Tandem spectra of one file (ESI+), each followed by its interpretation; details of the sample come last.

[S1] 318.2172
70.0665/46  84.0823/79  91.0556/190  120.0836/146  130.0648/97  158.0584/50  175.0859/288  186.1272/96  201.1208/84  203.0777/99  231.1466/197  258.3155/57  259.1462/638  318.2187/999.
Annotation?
Low-mass fragments fit 130.0648 C9H8N+. Possible markers: 130.0648 (indole methylene). Retention 2.3 min.

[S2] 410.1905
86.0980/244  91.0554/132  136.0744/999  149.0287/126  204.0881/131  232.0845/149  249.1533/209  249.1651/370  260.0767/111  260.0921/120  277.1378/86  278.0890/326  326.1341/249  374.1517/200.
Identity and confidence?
Best ion formula, uncertain: C19H28N3O7+. Retention 2.4 min.

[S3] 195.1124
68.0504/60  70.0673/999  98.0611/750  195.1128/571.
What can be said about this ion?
The ion is C10H15N2O2+. Retention 2.4 min.

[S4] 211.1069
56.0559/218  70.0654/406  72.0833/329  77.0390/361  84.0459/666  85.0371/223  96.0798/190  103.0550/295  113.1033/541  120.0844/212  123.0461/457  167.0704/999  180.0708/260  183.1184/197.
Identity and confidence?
Best ion formula, uncertain: C10H15N2O3+. Possibly formed in the source. Retention 2.4 min.

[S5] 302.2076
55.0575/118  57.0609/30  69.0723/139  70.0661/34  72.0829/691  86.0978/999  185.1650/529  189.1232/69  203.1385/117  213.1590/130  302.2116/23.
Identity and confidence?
The ion is C14H28N3O4+. A better scan would help confirm this. Retention 2.4 min.

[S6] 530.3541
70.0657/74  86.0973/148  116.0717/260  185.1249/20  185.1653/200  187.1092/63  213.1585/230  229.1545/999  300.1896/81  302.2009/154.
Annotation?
Low-mass fragments fit 116.0717 C5H10NO2+, 86.0973 C5H12N+, 70.0657 C4H8N+. Retention 2.4 min.

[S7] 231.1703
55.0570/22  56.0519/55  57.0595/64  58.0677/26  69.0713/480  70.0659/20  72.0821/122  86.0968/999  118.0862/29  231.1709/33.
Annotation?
[M+H]+ of C11H22N2O3; a weak lead is H-Ile-Val-OH, CCC(C)C(N)C(=O)NC(C(=O)O)C(C)C or something close to it. Class: Carboxylic acids and derivatives. A better scan would help confirm this. (p = 0.55). Retention 2.4 min.
Peaks:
231.1709 = C11H23N2O3+ precursor
86.0968 = C5H12N+
Possible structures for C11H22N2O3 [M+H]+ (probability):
H-Ile-Val-OH, CCC(C)C(N)C(=O)NC(C(=O)O)C(C)C: 0.10
Leucylvaline, CC(C)CC(N)C(=O)NC(C(=O)O)C(C)C: 0.08
something else: 0.82

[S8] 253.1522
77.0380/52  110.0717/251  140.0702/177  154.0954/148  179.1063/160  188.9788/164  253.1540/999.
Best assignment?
The ion is C11H22N2NaO3+. This ion alone may not settle the call. Retention 2.4 min.

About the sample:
Source given for the study: vinegar
Acquired on: Agilent 5977B,  TripleTOF5600
Material: commercial vinegar
Project: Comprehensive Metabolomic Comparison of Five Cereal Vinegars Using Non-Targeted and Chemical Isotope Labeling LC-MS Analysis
